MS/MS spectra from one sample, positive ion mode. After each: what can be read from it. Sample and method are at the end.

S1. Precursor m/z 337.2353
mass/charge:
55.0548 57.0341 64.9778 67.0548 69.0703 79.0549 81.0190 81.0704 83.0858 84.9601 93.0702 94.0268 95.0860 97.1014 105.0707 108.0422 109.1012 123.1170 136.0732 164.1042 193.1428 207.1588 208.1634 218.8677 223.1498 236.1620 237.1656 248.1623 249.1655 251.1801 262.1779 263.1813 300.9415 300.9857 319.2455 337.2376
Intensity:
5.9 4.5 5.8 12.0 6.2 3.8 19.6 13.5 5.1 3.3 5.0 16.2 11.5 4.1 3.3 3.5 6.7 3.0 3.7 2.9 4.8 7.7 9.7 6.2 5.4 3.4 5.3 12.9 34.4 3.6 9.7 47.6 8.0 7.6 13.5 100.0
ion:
[C4H7+] [C3H5O+] - [C5H7+] [C5H9+] [C6H7+] [CH5O4+] [C6H9+] [C6H11+] - [C7H9+] - [C7H11+] [C7H13+] [C8H9+] - [C8H13+] [C9H15+] - - - [C10H23O4+] - - - - - - [C19H21+] [C19H23+] - - - - - [C20H33O4+ precursor]
Interpretation: Tentative composition C20H33O4+. This spectrum alone may not be enough to confirm it. The spectrum may be mixed. RT 7.5 min. Collision energy 40.

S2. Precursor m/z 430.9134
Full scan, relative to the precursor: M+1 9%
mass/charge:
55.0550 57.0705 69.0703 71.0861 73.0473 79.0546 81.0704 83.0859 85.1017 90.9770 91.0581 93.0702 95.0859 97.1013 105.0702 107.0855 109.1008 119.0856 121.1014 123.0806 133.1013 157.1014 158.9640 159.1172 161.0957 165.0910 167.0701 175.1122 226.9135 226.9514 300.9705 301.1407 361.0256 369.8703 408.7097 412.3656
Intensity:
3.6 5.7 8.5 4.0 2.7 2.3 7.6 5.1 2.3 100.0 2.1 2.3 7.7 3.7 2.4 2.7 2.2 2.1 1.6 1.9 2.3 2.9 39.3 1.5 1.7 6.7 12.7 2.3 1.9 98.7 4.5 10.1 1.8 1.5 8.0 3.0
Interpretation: Likely inorganic or metal-containing ion. RT 7.5 min. Collision energy 40.

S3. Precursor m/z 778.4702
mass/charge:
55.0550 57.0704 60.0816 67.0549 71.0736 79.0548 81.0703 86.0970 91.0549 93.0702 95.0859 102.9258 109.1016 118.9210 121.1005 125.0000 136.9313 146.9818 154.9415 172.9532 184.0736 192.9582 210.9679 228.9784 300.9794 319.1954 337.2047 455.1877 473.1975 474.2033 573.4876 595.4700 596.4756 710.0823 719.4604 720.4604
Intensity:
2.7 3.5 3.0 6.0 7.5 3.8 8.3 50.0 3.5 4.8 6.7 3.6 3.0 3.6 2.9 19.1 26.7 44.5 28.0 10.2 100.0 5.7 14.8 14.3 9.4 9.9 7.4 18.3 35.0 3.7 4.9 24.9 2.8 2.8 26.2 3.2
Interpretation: Fragments with one fitting formula: 95.0859 C7H11+, 86.0970 C5H12N+, 81.0703 C6H9+, 67.0549 C5H7+. No formula scored well. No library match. The spectrum may be mixed. RT 7.5 min. Collision energy 40.

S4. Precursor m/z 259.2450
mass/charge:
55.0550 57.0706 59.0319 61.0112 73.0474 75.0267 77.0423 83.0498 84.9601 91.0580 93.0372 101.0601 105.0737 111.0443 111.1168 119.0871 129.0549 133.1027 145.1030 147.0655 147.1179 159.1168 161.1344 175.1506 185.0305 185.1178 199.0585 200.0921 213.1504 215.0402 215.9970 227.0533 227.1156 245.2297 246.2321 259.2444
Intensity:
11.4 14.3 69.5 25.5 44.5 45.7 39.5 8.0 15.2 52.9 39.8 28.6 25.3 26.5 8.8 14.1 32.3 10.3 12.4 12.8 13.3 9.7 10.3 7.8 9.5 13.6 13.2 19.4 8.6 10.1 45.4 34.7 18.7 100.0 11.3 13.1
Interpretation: Fragments with one fitting formula: 147.1179 C11H15+, 57.0706 C4H9+, 55.0550 C4H7+. No formula scored well. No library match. The spectrum may be mixed. RT 7.5 min. Collision energy 40.

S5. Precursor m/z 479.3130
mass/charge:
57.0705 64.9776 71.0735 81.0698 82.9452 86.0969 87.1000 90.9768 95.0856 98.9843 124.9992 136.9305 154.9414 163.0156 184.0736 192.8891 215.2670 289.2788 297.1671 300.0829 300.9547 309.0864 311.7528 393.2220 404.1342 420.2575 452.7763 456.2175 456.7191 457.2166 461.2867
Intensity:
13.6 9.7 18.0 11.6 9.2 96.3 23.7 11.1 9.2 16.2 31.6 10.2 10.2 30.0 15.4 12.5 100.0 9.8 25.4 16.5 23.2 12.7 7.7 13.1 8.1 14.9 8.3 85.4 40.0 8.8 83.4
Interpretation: Fragments with one fitting formula: 95.0856 C7H11+, 86.0969 C5H12N+, 81.0698 C6H9+, 57.0705 C4H9+. No formula scored well. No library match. The spectrum may be mixed. RT 7.5 min. Collision energy 40.

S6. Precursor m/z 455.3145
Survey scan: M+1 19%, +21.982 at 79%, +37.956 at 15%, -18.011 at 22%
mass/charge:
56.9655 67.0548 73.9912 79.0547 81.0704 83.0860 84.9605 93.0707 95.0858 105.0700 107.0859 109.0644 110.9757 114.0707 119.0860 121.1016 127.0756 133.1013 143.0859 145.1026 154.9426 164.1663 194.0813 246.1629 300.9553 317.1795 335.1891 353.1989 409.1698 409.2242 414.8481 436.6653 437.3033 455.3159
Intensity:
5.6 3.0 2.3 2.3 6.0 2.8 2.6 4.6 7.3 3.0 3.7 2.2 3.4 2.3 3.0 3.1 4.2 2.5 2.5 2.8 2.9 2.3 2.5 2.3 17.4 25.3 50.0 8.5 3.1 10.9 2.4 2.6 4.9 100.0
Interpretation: Fragments with one fitting formula: 143.0859 C11H11+, 133.1013 C10H13+, 127.0756 C7H11O2+, 121.1016 C9H13+, 119.0860 C9H11+, 107.0859 C8H11+, 105.0700 C8H9+, 95.0858 C7H11+, 93.0707 C7H9+, 83.0860 C6H11+, 81.0704 C6H9+, 67.0548 C5H7+. No formula scored well. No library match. RT 7.5 min. Collision energy 40.

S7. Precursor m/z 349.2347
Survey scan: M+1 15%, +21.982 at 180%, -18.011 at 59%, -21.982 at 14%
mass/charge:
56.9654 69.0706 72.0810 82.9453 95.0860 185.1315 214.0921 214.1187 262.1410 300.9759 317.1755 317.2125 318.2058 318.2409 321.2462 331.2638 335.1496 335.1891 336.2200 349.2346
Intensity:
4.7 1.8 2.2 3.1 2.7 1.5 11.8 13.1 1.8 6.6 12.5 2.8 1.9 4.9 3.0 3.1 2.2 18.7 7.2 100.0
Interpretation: Fragments with one fitting formula: 95.0860 C7H11+, 72.0810 C4H10N+, 69.0706 C5H9+. No formula scored well. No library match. RT 7.5 min. Collision energy 40.

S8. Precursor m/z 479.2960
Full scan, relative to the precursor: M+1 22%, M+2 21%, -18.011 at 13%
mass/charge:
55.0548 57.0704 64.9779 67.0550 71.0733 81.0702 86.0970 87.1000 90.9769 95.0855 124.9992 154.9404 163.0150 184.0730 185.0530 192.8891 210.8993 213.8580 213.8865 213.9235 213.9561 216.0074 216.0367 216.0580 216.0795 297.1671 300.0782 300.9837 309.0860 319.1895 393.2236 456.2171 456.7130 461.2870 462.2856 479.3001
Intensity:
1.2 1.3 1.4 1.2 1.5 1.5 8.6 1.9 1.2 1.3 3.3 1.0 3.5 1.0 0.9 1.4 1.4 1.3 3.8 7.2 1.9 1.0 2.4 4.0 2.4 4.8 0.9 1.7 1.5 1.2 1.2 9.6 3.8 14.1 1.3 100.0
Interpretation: Precursor loses H2O to 461.2870. Fragments with one fitting formula: 95.0855 C7H11+, 86.0970 C5H12N+, 81.0702 C6H9+, 67.0550 C5H7+, 57.0704 C4H9+, 55.0548 C4H7+. No formula scored well. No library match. RT 7.5 min. Collision energy 40.

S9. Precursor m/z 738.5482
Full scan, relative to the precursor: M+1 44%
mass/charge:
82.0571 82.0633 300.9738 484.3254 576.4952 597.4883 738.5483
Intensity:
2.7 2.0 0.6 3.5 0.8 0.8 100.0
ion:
- [C3H9NNa+] - [C24H47NNaO7+] [C34H67NNaO4+] - [C40H77NNaO9+ precursor]
Interpretation: Tentatively the lipid HexCer 34:1;O3 (C40H77NO9, [M+Na]+). RT 7.5 min. Collision energy 40.

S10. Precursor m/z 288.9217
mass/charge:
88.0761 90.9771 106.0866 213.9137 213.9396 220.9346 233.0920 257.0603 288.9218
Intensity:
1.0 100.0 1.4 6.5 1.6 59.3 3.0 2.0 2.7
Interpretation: Likely inorganic or metal-containing ion. The spectrum may be mixed. RT 7.5 min. Collision energy 40.

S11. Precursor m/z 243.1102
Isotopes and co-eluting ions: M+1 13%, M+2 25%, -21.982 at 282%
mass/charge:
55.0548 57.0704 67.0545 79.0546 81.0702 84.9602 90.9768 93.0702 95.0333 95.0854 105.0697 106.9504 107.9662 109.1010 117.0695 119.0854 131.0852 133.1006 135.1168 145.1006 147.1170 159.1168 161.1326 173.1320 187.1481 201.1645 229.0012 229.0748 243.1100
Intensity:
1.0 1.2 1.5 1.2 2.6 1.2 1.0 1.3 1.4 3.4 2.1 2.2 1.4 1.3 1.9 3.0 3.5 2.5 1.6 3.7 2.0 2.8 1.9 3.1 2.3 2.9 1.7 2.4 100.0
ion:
[C4H7+] [C4H9+] [C5H7+] [C6H7+] [C6H9+] - - [C7H9+] - [C7H11+] [C8H9+] - - [C8H13+] [C9H9+] [C9H11+] [C10H11+] [C10H13+] [C10H15+] [C11H13+] [C11H15+] [C12H15+] - - - - - - [C12H16N2NaO2+ precursor]
Interpretation: Tentatively O=c1cccc2n1CC1CC2CN(CO)C1 (C12H16N2O2, [M+Na]+). This ion alone may not settle the call. RT 7.5 min. Collision energy 40.

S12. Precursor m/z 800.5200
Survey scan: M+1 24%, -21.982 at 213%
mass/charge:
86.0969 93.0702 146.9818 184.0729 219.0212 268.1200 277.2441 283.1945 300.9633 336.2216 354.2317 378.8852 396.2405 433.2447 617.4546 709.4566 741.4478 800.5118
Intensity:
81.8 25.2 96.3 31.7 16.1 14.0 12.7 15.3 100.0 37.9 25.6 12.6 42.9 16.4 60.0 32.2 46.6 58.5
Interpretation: Precursor loses C3H9N to 741.4478, C3H9NO2 to 709.4566. Fragments with one fitting formula: 93.0702 C7H9+, 86.0969 C5H12N+. No formula scored well. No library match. RT 7.5 min. Collision energy 40.

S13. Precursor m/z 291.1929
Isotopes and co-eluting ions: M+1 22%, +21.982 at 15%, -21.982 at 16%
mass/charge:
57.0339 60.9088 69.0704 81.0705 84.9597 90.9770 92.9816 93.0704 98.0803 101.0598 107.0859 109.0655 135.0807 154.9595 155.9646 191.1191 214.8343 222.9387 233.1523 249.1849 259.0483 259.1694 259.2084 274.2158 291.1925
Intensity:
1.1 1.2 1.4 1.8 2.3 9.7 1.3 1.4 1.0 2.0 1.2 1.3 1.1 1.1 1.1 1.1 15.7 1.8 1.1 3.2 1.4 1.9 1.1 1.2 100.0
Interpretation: Fragments with one fitting formula: 109.0655 C7H9O+, 107.0859 C8H11+, 101.0598 C5H9O2+, 93.0704 C7H9+, 81.0705 C6H9+, 69.0704 C5H9+, 57.0339 C3H5O+. No formula scored well. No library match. RT 7.5 min. Collision energy 40.

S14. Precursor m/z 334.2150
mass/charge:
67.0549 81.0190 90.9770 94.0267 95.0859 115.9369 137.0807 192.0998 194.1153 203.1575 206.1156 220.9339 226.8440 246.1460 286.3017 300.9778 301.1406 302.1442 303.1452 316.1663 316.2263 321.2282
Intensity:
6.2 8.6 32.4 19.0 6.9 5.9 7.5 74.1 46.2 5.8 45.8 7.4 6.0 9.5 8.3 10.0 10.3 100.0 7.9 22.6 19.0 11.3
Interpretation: Fragments with one fitting formula: 95.0859 C7H11+, 67.0549 C5H7+. No formula scored well. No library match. The spectrum may be mixed. RT 7.5 min. Collision energy 40.

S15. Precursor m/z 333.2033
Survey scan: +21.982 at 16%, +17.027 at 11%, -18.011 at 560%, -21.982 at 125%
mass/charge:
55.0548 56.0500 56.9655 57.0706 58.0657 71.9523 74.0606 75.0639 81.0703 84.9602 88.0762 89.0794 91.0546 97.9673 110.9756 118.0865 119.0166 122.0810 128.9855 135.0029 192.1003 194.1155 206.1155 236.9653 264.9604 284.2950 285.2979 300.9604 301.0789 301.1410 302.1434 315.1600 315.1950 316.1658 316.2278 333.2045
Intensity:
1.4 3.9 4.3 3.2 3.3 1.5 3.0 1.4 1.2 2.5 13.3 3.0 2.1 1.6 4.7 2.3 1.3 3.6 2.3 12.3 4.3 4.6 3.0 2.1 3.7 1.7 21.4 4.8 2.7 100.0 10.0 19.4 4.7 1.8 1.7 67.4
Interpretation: Tentative composition C18H30NaO4+. This spectrum alone may not be enough to confirm it. RT 7.5 min. Collision energy 40.

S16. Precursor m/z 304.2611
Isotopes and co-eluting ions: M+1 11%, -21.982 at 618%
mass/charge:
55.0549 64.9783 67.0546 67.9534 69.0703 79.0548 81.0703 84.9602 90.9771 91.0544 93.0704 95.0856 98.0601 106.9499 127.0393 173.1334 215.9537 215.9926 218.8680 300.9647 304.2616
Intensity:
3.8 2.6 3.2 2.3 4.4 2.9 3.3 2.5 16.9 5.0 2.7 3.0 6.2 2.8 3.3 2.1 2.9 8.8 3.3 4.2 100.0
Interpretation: The ion is C18H35NNaO+. This ion alone may not settle the call. RT 7.5 min. Collision energy 40.

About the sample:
Species: Triticum aestivum
Instrument: Thermo Q Exactive HF-X Orbitrap
Strain: Zhengmai 7698
Method: positive polarity, C18
Material: grain
Extract: 80% methanol
Run details: cultivar: ZM7698; sample source: wheat grains
Project: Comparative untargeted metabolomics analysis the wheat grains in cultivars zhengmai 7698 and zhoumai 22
